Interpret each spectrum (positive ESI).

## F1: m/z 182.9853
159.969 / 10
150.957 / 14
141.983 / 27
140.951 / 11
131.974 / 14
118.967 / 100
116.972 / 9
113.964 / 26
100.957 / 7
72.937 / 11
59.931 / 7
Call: Reads as inorganic or metal-containing ion. (p = 0.80). Observed at 6.9 min.

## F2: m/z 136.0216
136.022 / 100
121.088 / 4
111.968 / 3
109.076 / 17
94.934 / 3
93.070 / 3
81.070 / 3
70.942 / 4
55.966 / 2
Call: Reads as inorganic or metal-containing ion. This scan alone may not settle the call. (p = 0.78). Observed at 6.9 min.

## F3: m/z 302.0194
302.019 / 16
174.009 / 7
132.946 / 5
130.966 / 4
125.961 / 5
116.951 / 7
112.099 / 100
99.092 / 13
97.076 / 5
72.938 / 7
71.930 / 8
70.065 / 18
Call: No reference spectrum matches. No confident formula. Fragments with one fitting formula: 99.092 C5H11N2+, 70.065 C4H8N+. Observed at 6.9 min.

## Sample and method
Species: Homo sapiens
MS platform: Q Exactive
This injection: time: Visit1; clinical group: sleep deprivation; material: blood plasma; extract: methanol-water (4:1); method: C18 positive mode Q Exactive; sampling clock time: 5:20
Study: ONR Primary - Human-Plasma
Keywords: GNPS, metabolomics, sleep, humans
Accession: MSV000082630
